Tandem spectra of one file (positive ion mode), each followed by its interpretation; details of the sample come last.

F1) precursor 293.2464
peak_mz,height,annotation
55.0547,1340,C4H7+
67.0545,6450,C5H7+
69.0700,1254,C5H9+
79.0542,1235,C6H7+
81.0700,10000,C6H9+
95.0855,9795,C7H11+
105.0699,1322,C8H9+
107.0856,2316,C8H11+
109.1011,5166,C8H13+
121.1010,2114,C9H13+
123.1169,2382,C9H15+
133.1011,1880,C10H13+
135.1172,1403,C10H15+
137.1328,1219,C10H17+
147.1167,2415,C11H15+
161.1324,1506,C12H17+
243.2105,1715,C18H27+ loss of CH6O2
261.2210,1268,C18H29O+ loss of CH4O
Assignment: Tentatively the lipid FA 18:3 methyl ester (C19H32O2, [M+H]+). Estimated probability 0.83. It comes off at 372 s.

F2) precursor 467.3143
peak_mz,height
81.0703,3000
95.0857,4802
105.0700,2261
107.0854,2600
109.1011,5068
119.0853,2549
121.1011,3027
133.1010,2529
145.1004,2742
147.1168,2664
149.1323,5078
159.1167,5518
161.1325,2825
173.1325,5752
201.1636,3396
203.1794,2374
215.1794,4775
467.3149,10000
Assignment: Low-mass fragments fit 173.1325 C13H17+, 161.1325 C12H17+, 159.1167 C12H15+, 149.1323 C11H17+, 147.1168 C11H15+, 145.1004 C11H13+, 133.1010 C10H13+, 121.1011 C9H13+, 119.0853 C9H11+, 109.1011 C8H13+, 107.0854 C8H11+, 105.0700 C8H9+, 95.0857 C7H11+, 81.0703 C6H9+. It comes off at 279 s.

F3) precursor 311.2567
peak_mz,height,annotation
57.0703,1448,C4H9+
67.0546,5381,C5H7+
81.0702,8740,C6H9+
91.0543,1439,C7H7+
93.0697,3208,C7H9+
95.0854,10000,C7H11+
107.0853,1497,C8H11+
109.1012,3848,C8H13+
121.1011,3406,C9H13+
123.1166,2372,C9H15+
131.0856,2267,C10H11+
133.1014,2749,C10H13+
139.1116,2686,C9H15O+
147.1169,1511,C11H15+
261.2206,2322,C18H29O+ loss of CH6O2
275.2000,1482,
279.2308,5132,C18H31O2+ loss of CH4O
293.2100,4167,
Assignment: Tentatively the lipid FA 18:2;O methyl ester (C19H34O3, [M+H]+). Estimated probability 0.63. It comes off at 312 s.

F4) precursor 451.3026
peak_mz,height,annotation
57.0213,307,
115.0364,3418,C3H8NaO3+
133.0037,405,
212.9222,358,
271.3301,508,
451.3033,10000,precursor
Assignment: Tentative composition C24H44NaO6+. Estimated probability 0.79. It comes off at 370 s.

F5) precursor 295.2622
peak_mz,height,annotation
57.0702,2747,C4H9+
67.0545,3838,C5H7+
69.0701,3357,C5H9+
71.0858,2288,C5H11+
81.0699,6284,C6H9+
83.0857,5063,C6H11+
90.9766,2961,
93.0700,4231,C7H9+
95.0854,5400,C7H11+
97.1010,3818,C7H13+
107.0852,2747,C8H11+
109.1011,4678,C8H13+
121.1011,9155,C9H13+
135.1169,5786,C10H15+
149.1324,3313,C11H17+
172.0961,2358,
219.2099,2283,C16H27+ loss of C3H8O2
277.2152,10000,
Assignment: Composition C19H35O2+; not identified further. Likely class: Fatty Acyls. Estimated probability 1.00. It comes off at 371 s.

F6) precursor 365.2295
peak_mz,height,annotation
57.0703,211,C4H9+
81.0695,165,C6H9+
95.0856,218,C7H11+
109.1008,126,C8H13+
123.1174,111,C9H15+
155.0103,594,
262.2926,120,
283.2103,119,
317.8456,133,
347.2197,2029,C19H32NaO4+ loss of H2O
365.2296,10000,precursor
Assignment: Tentative composition C19H34NaO5+. Estimated probability 0.59. It comes off at 329 s.

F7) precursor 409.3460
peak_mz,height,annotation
81.0700,4944,C6H9+
95.0855,10000,C7H11+
107.0855,4197,C8H11+
109.1012,6348,C8H13+
119.0854,3364,C9H11+
121.1011,5605,C9H13+
123.1169,3040,C9H15+
133.1010,3271,C10H13+
135.1167,2495,C10H15+
159.1168,2893,C12H15+
161.1322,2844,C12H17+
173.1324,3069,C13H17+
175.1480,3276,C13H19+
177.1637,4094,C13H21+
189.1643,2747,C14H21+
201.1636,3499,C15H21+
391.3367,3794,C29H43+ loss of H2O
409.3462,6802,precursor
Assignment: Composition C29H45O+; not identified further. This scan alone may not settle the call. Estimated probability 0.98. It comes off at 423 s.

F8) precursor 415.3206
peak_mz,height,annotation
80.9478,4092,
81.0701,1221,C6H9+
85.0648,853,C5H9O+
90.9765,3271,
95.0851,775,C7H11+
119.0853,1654,C9H11+
121.1009,919,C9H13+
159.1169,1080,C12H15+
161.1329,800,C12H17+
196.0476,860,
220.9351,1072,
255.2105,10000,C19H27+
273.2202,7432,C19H29O+
274.2237,995,
297.2786,1252,C19H37O2+
379.2447,1371,
397.3079,1489,C27H41O2+ loss of H2O
415.3156,3547,precursor
Assignment: Likely formula C27H42O3 ([M+H]+, ion C27H43O3+). Estimated probability 0.83. It comes off at 407 s.

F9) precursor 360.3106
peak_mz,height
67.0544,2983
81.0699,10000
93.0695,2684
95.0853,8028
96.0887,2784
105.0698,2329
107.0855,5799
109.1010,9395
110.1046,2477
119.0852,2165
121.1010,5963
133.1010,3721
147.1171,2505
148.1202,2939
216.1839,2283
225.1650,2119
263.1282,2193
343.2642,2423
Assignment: Formula candidates: C20H42NO4+ (67% of fragment height). Low-mass fragments fit 147.1171 C11H15+, 133.1010 C10H13+, 121.1010 C9H13+, 119.0852 C9H11+, 109.1010 C8H13+, 107.0855 C8H11+, 105.0698 C8H9+, 95.0853 C7H11+, 93.0695 C7H9+, 81.0699 C6H9+, 67.0544 C5H7+. It comes off at 322 s.

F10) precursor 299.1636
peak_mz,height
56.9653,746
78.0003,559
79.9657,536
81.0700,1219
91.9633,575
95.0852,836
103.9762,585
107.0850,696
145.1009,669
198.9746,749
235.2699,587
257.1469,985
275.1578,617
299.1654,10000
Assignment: Tentative composition C19H23O3+. It comes off at 286 s.

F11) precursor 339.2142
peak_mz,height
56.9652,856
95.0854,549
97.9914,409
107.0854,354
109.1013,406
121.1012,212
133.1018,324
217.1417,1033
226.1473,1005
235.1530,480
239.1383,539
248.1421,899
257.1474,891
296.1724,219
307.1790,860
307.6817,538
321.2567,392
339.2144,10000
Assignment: Low-mass fragments fit 133.1018 C10H13+, 121.1012 C9H13+, 109.1013 C8H13+, 107.0854 C8H11+, 95.0854 C7H11+. It comes off at 311 s.

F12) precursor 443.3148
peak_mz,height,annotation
81.0701,3755,C6H9+
93.0699,3115,C7H9+
95.0853,4829,C7H11+
119.0855,3120,C9H11+
121.1011,2781,C9H13+
133.1011,2686,C10H13+
138.0913,10000,
145.1014,3193,C11H13+
147.1168,2742,C11H15+
149.1325,2778,C11H17+
159.1170,3877,C12H15+
161.1326,3184,C12H17+
173.1329,4612,C13H17+
175.1485,3633,C13H19+
177.1638,3066,C13H21+
185.1332,2686,C14H17+
187.1484,2651,C14H19+
251.1751,5112,
Assignment: Tentative composition C28H43O4+. Estimated probability 0.70. It comes off at 281 s.

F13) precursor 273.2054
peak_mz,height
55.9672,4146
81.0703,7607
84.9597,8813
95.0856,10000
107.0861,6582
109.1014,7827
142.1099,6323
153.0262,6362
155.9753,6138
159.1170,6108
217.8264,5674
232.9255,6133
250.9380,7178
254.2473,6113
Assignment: Tentative composition C15H29O4+. Much of the strong signal is not assigned to this ion. It comes off at 360 s.

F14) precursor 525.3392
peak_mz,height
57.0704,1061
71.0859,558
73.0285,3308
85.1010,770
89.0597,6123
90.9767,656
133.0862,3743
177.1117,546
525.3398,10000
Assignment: Formula candidates: C27H50NaO8+ (92% of fragment height); C29H49O8+ (92% of fragment height). Low-mass fragments fit 133.0862 C6H13O3+, 89.0597 C4H9O2+, 85.1010 C6H13+, 73.0285 C3H5O2+, 71.0859 C5H11+, 57.0704 C4H9+. Possible markers: 133.0862 (polyethylene glycol unit), 89.0597 (polyethylene glycol unit). It comes off at 431 s.

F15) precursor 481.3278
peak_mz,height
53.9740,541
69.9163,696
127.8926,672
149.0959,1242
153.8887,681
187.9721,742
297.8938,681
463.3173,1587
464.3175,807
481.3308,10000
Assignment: Composition C29H46NaO4+; not identified further. Another ion of the same compound would help confirm this. It comes off at 365 s.

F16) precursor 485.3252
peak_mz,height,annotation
95.0854,3789,C7H11+
119.0856,6113,C9H11+
121.1012,2920,C9H13+
133.1008,2922,C10H13+
140.0682,10000,
145.1011,2546,C11H13+
147.1168,2654,C11H15+
159.1167,2595,C12H15+
161.1324,3259,C12H17+
173.1325,4204,C13H17+
175.1482,3015,C13H19+
187.1484,6128,C14H19+
189.1634,4385,C14H21+
191.1787,2786,C14H23+
199.1485,2595,C15H19+
201.1636,3850,C15H21+
421.3140,2761,
485.3290,3135,precursor
Assignment: Composition C30H45O5+; not identified further. Estimated probability 0.92. It comes off at 322 s.

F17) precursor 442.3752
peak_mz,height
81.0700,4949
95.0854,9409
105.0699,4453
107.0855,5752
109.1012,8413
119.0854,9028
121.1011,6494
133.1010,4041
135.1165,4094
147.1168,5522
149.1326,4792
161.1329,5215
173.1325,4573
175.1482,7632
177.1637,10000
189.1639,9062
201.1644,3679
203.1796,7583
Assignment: Composition C30H49O2+; not identified further. Likely class: Prenol lipids. The selected precursor is its M+1 isotope peak. Estimated probability 0.98. It comes off at 328 s.

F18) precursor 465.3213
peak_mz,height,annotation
81.0702,2040,C6H9+
93.0700,1072,C7H9+
95.0856,3132,C7H11+
109.0648,2698,C7H9O+
110.0711,1351,
140.0694,1276,
147.1169,1348,C11H15+
156.0772,1008,
159.1167,2534,C12H15+
171.1169,1145,C13H15+
251.1793,1490,C19H23+
253.1942,3396,C19H25+
269.1909,5952,
271.2041,2925,C19H27O+
287.1995,6528,C19H27O2+
289.2155,10000,C19H29O2+
305.2101,8833,C19H29O3+
447.3092,3518,C27H43O5+ loss of H2O
Assignment: Likely formula C27H44O6 ([M+H]+, ion C27H45O6+). Estimated probability 0.83. It comes off at 280 s.

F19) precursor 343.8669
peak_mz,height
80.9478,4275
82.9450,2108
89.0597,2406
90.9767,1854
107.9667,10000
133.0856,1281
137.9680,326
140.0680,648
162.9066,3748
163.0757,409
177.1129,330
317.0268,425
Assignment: Reads as inorganic or metal-containing ion. Estimated probability 0.80. It comes off at 539 s.

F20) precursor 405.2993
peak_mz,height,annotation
81.0701,4104,C6H9+
95.0854,3030,C7H11+
107.0855,3364,C8H11+
109.1011,1337,C8H13+
133.1009,3560,C10H13+
145.1011,1346,C11H13+
147.1171,4519,C11H15+
159.1167,2683,C12H15+
161.1324,3894,C12H17+
211.1478,2593,C16H19+
213.1632,2292,C16H21+
231.1755,2285,C16H23O+
261.1843,2208,C17H25O2+
275.1989,3186,C18H27O2+
337.2514,2341,C24H33O+ loss of CH8O3
355.2616,1326,C24H35O2+ loss of CH6O2
369.2780,10000,C25H37O2+ loss of 2 H2O
387.2905,7339,C25H39O3+ loss of H2O
Assignment: Likely COC(=O)CCC(C)C1CCC2C3CC(=O)C4CC(O)CCC4(C)C3CCC12C or a close isomer (C25H40O4, [M+H]+). Likely class: Steroids and steroid derivatives. Estimated probability 0.86. It comes off at 308 s.
Structure candidates for C25H40O4 [M+H]+, most likely first: COC(=O)CCC(C)C1CCC2C3CC(=O)C4CC(O)CCC4(C)C3CCC12C (0.17); COC(=O)CCC(C)C1CCC2C3C(=O)CC4CC(O)CCC4(C)C3CCC12C (0.11); COC(=O)CCC(C)C1CCC2C3CCC4CC(O)CCC4(C)C34OC4CC12C (0.06); COC(=O)CCC(C)C1CCC2C3CCC4COC(=O)CCC4(C)C3CCC12C (0.03); COC(=O)CCC(C)C1CCC2C3CCC4CC(=O)CCC4(C)C3CC(O)C12C (0.03); something else (0.60)

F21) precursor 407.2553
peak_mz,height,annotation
57.0338,238,
67.0545,660,C5H7+
69.0701,861,C5H9+
81.0700,1531,C6H9+
83.0855,693,C6H11+
90.9765,928,
95.0854,2174,C7H11+
107.0861,428,C8H11+
109.1011,1017,C8H13+
112.9998,10000,CH6O4P+
121.1011,669,C9H13+
123.1168,614,C9H15+
145.1014,298,
159.1170,249,
169.0259,8105,C4H10O5P+
187.0358,1085,C4H12O6P+
201.1641,657,C15H21+
215.1802,226,
Assignment: Likely formula C20H39O6P ([M+H]+, ion C20H40O6P+). This scan alone may not settle the call. Estimated probability 0.75. It comes off at 404 s.
Structure candidates, most likely first: CCCCCCCCCCCCCCCC(=O)OCC1COP(=O)(OC)O1 as [M+H]+ (in silico) (0.11); CCCCCCCCCCCCCCCC(=O)OCC(O)COP(=O)(O)OC as [M+H-H2O]+ (0.06); something else (0.83)

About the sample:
Species: Mus musculus
Instrument: Q Exactive
Preparation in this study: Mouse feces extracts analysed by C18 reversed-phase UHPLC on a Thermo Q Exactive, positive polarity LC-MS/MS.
Material: feces
Medium: normal chow diet
Genotype: wild type
Dataset: SEED - Fpr1
Accession: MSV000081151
